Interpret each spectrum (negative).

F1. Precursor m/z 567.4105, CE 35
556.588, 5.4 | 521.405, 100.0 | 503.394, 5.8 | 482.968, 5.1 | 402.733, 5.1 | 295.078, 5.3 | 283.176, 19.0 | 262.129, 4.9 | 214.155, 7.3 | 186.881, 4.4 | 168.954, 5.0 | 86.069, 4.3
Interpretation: Neutral losses: CH2O2 to 521.405. Tentative formulas, best first: C28H60N2O7P- (70% of fragment height). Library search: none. Observed at 183 s.

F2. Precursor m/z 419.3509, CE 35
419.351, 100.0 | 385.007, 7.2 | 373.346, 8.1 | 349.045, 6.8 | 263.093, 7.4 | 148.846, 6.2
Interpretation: Composition C27H47O3-; not identified further. This scan alone may not settle the call. The spectrum may be mixed. Observed at 183 s.

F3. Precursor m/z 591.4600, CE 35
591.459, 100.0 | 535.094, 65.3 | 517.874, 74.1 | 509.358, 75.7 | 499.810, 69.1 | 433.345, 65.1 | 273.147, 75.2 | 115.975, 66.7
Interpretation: Best ion formula, uncertain: C36H63O6-. This scan alone may not settle the call. Observed at 183 s.

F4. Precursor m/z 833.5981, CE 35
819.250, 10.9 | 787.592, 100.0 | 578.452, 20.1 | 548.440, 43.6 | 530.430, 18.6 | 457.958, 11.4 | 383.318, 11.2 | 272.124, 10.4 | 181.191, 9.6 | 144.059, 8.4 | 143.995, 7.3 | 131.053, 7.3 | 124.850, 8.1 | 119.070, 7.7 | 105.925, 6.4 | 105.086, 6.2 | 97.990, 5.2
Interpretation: Neutral losses: CH2O2 to 787.592. No confident formula. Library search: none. Observed at 183 s.

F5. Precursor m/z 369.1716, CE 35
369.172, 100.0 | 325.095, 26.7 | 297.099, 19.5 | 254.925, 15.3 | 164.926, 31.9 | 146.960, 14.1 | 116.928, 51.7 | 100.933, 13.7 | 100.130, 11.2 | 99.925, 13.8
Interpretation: Composition C22H25O5-; not identified further. This scan alone may not settle the call. Much of the strong signal is not assigned to this ion. The spectrum may be mixed. Observed at 184 s.

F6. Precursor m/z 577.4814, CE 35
577.481, 100.0 <precursor> | 559.471, 30.3 <C36H63O4- (loss of H2O)> | 533.493, 14.3 <C35H65O3- (loss of CO2)> | 515.480, 13.6 <C35H63O2- (loss of CH2O3)> | 429.226, 10.0 | 346.747, 9.5 | 231.949, 9.1 | 203.768, 8.8 | 183.138, 10.6 <C11H19O2-> | 168.945, 10.6
Interpretation: Best ion formula, uncertain: C36H65O5-. Confidence 0.77. The spectrum may be mixed. Observed at 184 s.
Chance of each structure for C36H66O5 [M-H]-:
- 0.10 CCCCCCCCC=CCCCCCCC(C(=O)O)C(CCCCCCC=CCC(O)CCCCCC)C(=O)O
- 0.90 something else

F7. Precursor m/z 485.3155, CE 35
485.315, 100.0 <precursor> | 467.305, 21.9 <C32H39N2O- (loss of H2O)> | 446.436, 4.1 | 385.792, 3.8 | 381.343, 3.9 | 368.257, 9.0 <C24H34NO2-> | 340.263, 22.0 <C23H34NO-> | 270.079, 7.5 | 250.023, 4.4 | 177.005, 4.6 | 160.958, 4.4 | 144.045, 4.6 <C9H6NO-> | 134.979, 3.9 | 123.075, 4.1 | 116.050, 38.2 <C8H6N-> | 79.032, 3.3
Interpretation: Composition C32H41N2O2-; not identified further. Class: Indoles and derivatives. This scan alone may not settle the call. Confidence 0.95. Observed at 184 s.

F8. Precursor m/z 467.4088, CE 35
467.409, 100.0 <precursor> | 449.398, 17.2 <C29H53O3- (loss of H2O)> | 440.894, 4.1 | 421.292, 7.3 | 405.408, 38.4 <C28H53O- (loss of CH2O3)> | 325.340, 3.8 | 150.945, 4.5 | 123.096, 4.1 | 118.929, 3.8 | 105.010, 4.7
Interpretation: Likely formula C29H56O4 ([M-H]-, ion C29H55O4-). Class: Fatty Acyls. This scan alone may not settle the call. Confidence 0.92. Observed at 184 s.

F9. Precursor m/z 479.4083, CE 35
479.409, 100.0 <precursor> | 461.397, 15.9 <C30H53O3- (loss of H2O)> | 417.408, 32.9 <C29H53O- (loss of CH2O3)> | 228.853, 8.3 | 94.918, 7.8
Interpretation: Best ion formula, uncertain: C30H55O4-. This scan alone may not settle the call. Confidence 0.81. Observed at 185 s.

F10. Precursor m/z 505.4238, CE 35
505.424, 100.0 <precursor> | 487.414, 21.9 <C32H55O3- (loss of H2O)> | 443.424, 24.9 <C31H55O- (loss of CH2O3)> | 427.093, 3.0 | 406.756, 3.4 | 346.888, 3.8 | 240.986, 3.2 | 214.756, 3.6 | 196.843, 2.9 | 174.955, 4.0 | 164.926, 4.2
Interpretation: Likely formula C32H58O4 ([M-H]-, ion C32H57O4-). Class: Fatty Acyls. This scan alone may not settle the call. Confidence 0.92. Observed at 186 s.

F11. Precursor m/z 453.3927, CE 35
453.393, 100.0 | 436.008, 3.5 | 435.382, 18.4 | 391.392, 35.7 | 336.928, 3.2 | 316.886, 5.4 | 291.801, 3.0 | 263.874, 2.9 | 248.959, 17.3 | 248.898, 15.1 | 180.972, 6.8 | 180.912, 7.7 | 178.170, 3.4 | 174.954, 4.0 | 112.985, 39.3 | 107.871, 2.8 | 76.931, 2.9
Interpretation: Likely formula C28H54O4 ([M-H]-, ion C28H53O4-). The spectrum may be mixed. Observed at 187 s.

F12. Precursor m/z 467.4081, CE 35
467.409, 100.0 <precursor> | 449.398, 11.5 <C29H53O3- (loss of H2O)> | 410.795, 3.9 | 405.408, 44.3 <C28H53O- (loss of CH2O3)> | 357.035, 3.8 | 344.066, 3.9 | 262.169, 3.3
Interpretation: Likely formula C29H56O4 ([M-H]-, ion C29H55O4-). Class: Fatty Acyls. This scan alone may not settle the call. Confidence 0.91. Observed at 188 s.
Chance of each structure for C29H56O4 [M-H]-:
- 0.13 nonacosanedioic acid, O=C(O)CCCCCCCCCCCCCCCCCCCCCCCCCCCC(=O)O
- 0.04 2,2-bis(8-methylnonyl)nonanedioic acid, CC(C)CCCCCCCC(CCCCCCCC(C)C)(CCCCCCC(=O)O)C(=O)O
- 0.83 something else

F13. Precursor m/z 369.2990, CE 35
325.094, 16.1 | 287.991, 7.4 | 257.187, 11.3 | 254.924, 9.5 | 218.020, 11.2 | 190.026, 12.0 | 186.938, 8.9 | 164.926, 14.8 | 116.928, 14.1 | 99.925, 9.5 | 99.008, 100.0 <C4H3O3-> | 67.065, 8.1
Interpretation: Likely formula C22H42O4 ([M-H]-, ion C22H41O4-). Confidence 0.85. The spectrum may be mixed. Observed at 188 s.
Chance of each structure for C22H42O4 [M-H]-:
- 0.39 4-octadecoxy-4-oxobutanoic acid, CCCCCCCCCCCCCCCCCCOC(=O)CCC(=O)O
- 0.16 4-(16-methylheptadecoxy)-4-oxobutanoic acid, CC(C)CCCCCCCCCCCCCCCOC(=O)CCC(=O)O
- 0.45 something else

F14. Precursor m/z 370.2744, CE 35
370.273, 100.0 <precursor> | 352.263, 2.8 <C24H34NO- (loss of H2O)> | 343.959, 1.8 | 324.267, 12.5 <C23H34N- (loss of CH2O2)> | 277.162, 1.5 | 238.094, 1.8 | 144.045, 2.1 <C9H6NO-> | 116.050, 27.9 <C8H6N-> | 112.985, 4.2 | 99.008, 3.0 | 92.886, 1.9 | 68.995, 2.8
Interpretation: Best ion formula, uncertain: C24H36NO2-. Confidence 0.80. Observed at 188 s.

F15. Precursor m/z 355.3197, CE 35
355.320, 100.0 <precursor> | 343.267, 3.1 | 333.383, 3.0 | 309.315, 39.2 <C21H41O- (loss of CH2O2)> | 192.214, 3.7 | 149.861, 3.1 | 114.005, 3.2
Interpretation: Best ion formula, uncertain: C22H43O3-. Confidence 0.73. Observed at 189 s.

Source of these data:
Source: Homo sapiens
Acquired on: Obitrap ID-X Tribrid
Method: HILIC, negative ESI, metabolomics
Time: 834 days post-mortem
Material: tibial bone
Clinical group: deceased body donor
Decomposition stage: Skeletonised
Dataset: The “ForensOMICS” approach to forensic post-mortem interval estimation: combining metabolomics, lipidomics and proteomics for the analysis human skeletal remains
